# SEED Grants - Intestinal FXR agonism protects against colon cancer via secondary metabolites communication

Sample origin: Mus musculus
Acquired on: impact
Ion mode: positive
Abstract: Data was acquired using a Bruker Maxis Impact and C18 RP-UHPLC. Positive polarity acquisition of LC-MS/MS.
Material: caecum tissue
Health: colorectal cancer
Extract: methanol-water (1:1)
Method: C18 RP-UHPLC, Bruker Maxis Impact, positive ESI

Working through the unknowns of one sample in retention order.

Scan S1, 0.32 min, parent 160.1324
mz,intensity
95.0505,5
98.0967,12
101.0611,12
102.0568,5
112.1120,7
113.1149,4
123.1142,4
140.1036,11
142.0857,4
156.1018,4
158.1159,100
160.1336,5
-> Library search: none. Formula: undetermined. Fragments with one fitting formula: 112.1120 C7H14N+, 98.0967 C6H12N+.

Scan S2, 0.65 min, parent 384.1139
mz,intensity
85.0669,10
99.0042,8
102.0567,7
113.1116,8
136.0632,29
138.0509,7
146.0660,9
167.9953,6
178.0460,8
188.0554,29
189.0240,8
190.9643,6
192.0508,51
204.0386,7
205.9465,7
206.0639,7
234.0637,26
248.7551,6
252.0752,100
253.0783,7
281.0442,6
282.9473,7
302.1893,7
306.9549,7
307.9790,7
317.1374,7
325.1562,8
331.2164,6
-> Likely S-N6-succinyladenosine, O=C(O)CC(Nc1ncnc2c1ncn2C1OC(CO)C(O)C1O)C(=O)O (C14H17N5O8, [M+H]+). Class: Purine nucleosides. Estimated probability 0.78.
Annotated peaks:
136.0632: C7H8N2O+•
178.0460: C4H8N3O5+
189.0240: C4H5N4O5+
204.0386: C9H6N3O3+
234.0637: C11H10N2O4+•
252.0752: C11H12N2O5+•
Possible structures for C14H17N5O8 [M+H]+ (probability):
0.78 S-N6-succinyladenosine, O=C(O)CC(Nc1ncnc2c1ncn2C1OC(CO)C(O)C1O)C(=O)O
0.22 other

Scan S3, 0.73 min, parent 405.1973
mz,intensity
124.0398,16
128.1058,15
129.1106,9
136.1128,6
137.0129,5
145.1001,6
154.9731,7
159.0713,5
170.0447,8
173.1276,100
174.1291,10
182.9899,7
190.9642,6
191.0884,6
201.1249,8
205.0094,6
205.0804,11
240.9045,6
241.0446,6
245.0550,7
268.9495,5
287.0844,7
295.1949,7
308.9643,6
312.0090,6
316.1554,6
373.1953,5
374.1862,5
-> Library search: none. Formula: undetermined. Fragments with one fitting formula: 136.1128 C9H14N+, 124.0398 C6H6NO2+.

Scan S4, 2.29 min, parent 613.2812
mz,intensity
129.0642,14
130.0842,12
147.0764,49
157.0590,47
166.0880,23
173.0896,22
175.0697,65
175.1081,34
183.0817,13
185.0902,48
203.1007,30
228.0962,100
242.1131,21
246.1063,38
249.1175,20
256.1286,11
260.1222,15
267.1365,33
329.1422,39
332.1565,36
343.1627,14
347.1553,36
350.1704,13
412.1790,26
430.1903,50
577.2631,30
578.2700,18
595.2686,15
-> Likely formula C26H40N6O11 ([M+H]+, ion C26H41N6O11+). Estimated probability 0.90.
Annotated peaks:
147.0764: C5H11N2O3+
175.1081: C7H15N2O3+
242.1131: C10H16N3O4+
249.1175: C8H17N4O5+
256.1286: C11H18N3O4+
350.1704: C17H24N3O5+
430.1903: C17H28N5O8+
577.2631: C26H37N6O9+
578.2700: C26H38N6O9+•
595.2686: C26H39N6O10+
Possible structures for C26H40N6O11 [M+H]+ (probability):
0.20 CC(NC(=O)C(CO)NC(=O)C(N)CO)C(=O)NC(C(=O)NC(C(=O)NC(Cc1ccccc1)C(=O)O)C(C)O)C(C)O (in silico)
0.80 other

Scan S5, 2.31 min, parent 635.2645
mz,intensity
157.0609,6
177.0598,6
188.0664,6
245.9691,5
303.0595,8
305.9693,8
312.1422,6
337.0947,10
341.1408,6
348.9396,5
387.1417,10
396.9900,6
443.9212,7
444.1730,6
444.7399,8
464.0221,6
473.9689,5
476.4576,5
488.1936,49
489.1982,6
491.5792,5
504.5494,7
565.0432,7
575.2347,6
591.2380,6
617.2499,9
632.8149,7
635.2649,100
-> Likely formula C26H40N6O11 ([M+Na]+, ion C26H40N6NaO11+). Another ion of the same compound would help confirm this. Estimated probability 0.86.
Annotated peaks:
575.2347: C25H36N4NaO10+
617.2499: C26H38N6NaO10+
635.2649: C26H40N6NaO11+ (precursor)

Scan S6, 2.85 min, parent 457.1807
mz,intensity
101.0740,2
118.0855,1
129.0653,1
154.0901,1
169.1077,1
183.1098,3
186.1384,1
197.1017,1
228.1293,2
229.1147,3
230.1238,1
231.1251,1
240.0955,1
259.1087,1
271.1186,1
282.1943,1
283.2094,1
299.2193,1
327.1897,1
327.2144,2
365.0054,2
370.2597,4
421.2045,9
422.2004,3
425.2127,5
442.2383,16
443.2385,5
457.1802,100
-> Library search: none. Formula: undetermined. Precursor loses HCl to 421.2045. Fragments with one fitting formula: 118.0855 C5H12NO2+.

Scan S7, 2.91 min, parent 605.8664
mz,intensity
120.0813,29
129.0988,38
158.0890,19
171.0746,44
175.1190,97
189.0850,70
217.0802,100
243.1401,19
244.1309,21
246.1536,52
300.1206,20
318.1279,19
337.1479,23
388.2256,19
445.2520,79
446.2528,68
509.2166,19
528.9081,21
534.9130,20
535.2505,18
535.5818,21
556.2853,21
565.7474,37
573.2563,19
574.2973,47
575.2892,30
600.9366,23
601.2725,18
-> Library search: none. Formula: undetermined. Fragments with one fitting formula: 120.0813 C8H10N+. Often a marker: 120.0813 (phenylalanine immonium); isomers are possible.

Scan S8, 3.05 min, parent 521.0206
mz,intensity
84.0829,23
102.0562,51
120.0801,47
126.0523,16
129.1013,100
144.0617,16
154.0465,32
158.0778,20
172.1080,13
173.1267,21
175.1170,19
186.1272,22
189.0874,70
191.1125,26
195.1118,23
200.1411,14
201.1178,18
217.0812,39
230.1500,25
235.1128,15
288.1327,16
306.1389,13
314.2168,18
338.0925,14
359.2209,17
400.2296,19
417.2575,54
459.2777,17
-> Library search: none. Formula: undetermined. Fragments with one fitting formula: 120.0801 C8H10N+. Often a marker: 120.0801 (phenylalanine immonium); isomers are possible.

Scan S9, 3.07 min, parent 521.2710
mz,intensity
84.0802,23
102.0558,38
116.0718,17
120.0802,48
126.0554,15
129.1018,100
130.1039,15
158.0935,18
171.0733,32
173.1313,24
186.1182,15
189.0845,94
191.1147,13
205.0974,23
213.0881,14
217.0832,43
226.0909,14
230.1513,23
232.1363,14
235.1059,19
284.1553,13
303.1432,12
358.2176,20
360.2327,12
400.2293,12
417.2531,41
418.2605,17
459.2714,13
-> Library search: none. Formula: undetermined. Fragments with one fitting formula: 126.0554 C6H8NO2+, 120.0802 C8H10N+, 102.0558 C4H8NO2+, 84.0802 C5H10N+. Often a marker: 120.0802 (phenylalanine immonium), 84.0802 (lysine or pipecolate immonium); isomers are possible.

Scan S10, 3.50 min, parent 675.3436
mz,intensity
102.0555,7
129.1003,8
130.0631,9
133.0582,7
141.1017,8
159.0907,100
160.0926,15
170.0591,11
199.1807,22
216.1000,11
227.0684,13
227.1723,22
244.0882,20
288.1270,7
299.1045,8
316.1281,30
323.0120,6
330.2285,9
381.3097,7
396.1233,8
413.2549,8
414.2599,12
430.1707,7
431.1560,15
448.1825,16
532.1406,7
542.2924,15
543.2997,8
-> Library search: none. Formula: undetermined. Fragments with one fitting formula: 102.0555 C4H8NO2+.

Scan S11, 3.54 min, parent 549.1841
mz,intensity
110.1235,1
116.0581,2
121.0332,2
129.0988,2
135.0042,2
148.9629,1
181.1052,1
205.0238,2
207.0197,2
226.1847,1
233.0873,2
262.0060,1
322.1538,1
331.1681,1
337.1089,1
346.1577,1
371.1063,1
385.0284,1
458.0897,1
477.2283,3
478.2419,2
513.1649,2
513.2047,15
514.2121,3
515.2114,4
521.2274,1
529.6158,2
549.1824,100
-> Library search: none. Formula: undetermined. Precursor loses HCl to 513.2047, 2 H2O to 513.1649.

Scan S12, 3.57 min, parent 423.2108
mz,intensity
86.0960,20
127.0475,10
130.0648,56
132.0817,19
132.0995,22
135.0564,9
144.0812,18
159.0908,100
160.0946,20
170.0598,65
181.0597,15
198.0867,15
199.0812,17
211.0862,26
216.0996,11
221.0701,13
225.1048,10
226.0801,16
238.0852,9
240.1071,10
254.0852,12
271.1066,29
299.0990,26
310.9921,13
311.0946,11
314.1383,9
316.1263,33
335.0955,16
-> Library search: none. Formula: undetermined. Fragments with one fitting formula: 159.0908 C10H11N2+, 144.0812 C10H10N+, 132.0817 C9H10N+, 130.0648 C9H8N+, 86.0960 C5H12N+. Often a marker: 159.0908 (tryptophan immonium), 130.0648 (indole methylene), 86.0960 (leucine or isoleucine immonium); isomers are possible.

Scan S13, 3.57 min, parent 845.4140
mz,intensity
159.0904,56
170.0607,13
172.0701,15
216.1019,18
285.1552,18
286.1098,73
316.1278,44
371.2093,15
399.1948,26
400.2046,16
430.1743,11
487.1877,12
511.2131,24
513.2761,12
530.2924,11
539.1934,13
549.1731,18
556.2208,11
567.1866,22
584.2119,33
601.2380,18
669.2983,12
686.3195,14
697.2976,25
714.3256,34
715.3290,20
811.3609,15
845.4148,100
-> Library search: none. Formula: undetermined. Fragments with one fitting formula: 172.0701 C6H10N3O3+.

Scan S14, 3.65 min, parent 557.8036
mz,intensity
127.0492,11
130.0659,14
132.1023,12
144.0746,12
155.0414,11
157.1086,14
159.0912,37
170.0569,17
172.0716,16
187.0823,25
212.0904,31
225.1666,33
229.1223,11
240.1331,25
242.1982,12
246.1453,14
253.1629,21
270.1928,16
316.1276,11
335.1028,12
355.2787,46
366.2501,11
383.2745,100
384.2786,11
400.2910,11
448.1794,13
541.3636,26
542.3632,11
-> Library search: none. Formula: undetermined. Fragments with one fitting formula: 159.0912 C10H11N2+, 132.1023 C6H14NO2+, 130.0659 C9H8N+. Often a marker: 159.0912 (tryptophan immonium); isomers are possible.

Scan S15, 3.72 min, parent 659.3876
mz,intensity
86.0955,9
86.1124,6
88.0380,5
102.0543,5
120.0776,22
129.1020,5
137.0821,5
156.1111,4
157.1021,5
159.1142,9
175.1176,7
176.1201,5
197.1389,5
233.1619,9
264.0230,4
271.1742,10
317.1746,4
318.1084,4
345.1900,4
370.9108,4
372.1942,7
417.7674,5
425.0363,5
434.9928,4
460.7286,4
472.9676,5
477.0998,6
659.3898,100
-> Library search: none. Formula: undetermined. Fragments with one fitting formula: 102.0543 C4H8NO2+, 88.0380 C3H6NO2+, 86.0955 C5H12N+. Often a marker: 86.0955 (leucine or isoleucine immonium); isomers are possible.

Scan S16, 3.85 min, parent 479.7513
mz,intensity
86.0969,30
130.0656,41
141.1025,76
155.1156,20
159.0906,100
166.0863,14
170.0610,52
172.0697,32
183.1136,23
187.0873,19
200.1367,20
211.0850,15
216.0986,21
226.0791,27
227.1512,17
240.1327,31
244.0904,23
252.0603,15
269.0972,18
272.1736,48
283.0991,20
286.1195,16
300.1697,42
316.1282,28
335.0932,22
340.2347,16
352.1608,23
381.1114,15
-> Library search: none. Formula: undetermined. Fragments with one fitting formula: 130.0656 C9H8N+, 86.0969 C5H12N+. Often a marker: 130.0656 (indole methylene), 86.0969 (leucine or isoleucine immonium); isomers are possible.

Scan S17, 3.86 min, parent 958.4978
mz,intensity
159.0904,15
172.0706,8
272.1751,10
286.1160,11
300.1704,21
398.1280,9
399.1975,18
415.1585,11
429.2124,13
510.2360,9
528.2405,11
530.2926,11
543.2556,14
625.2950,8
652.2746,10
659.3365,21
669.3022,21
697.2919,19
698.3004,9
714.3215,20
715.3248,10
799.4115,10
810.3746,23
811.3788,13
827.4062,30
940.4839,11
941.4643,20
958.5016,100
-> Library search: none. Formula: undetermined. Precursor loses H2O to 940.4839. Fragments with one fitting formula: 172.0706 C6H10N3O3+.

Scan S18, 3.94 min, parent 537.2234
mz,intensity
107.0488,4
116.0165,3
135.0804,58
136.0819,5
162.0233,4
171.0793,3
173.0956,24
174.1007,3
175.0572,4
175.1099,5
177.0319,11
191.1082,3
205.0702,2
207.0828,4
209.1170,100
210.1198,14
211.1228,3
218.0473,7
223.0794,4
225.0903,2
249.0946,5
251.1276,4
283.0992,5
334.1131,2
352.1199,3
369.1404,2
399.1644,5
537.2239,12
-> Likely formula C26H36N2O8S ([M+H]+, ion C26H37N2O8S+). Estimated probability 0.80.
Annotated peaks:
135.0804: C9H11O+
173.0956: C12H13O+
207.0828: C12H15OS+
209.1170: C12H17O3+
218.0473: C8H12NO4S+
283.0992: C14H19O4S+
399.1644: C23H27O4S+
537.2239: C26H37N2O8S+ (precursor)
Possible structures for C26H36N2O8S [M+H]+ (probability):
0.16 CC(C)(c1ccc(OCC(O)CO)cc1)c1ccc(OCC(O)CSCC(N)C(=O)NCC(=O)O)cc1 (in silico)
0.84 other

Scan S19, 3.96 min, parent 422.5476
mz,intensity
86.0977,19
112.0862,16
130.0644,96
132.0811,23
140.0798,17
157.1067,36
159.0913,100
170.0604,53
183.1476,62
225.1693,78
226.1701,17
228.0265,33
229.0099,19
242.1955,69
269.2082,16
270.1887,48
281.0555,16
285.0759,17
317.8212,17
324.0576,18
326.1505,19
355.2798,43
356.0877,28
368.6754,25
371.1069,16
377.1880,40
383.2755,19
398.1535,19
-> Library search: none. Formula: undetermined. Fragments with one fitting formula: 132.0811 C9H10N+, 130.0644 C9H8N+. Often a marker: 130.0644 (indole methylene); isomers are possible.
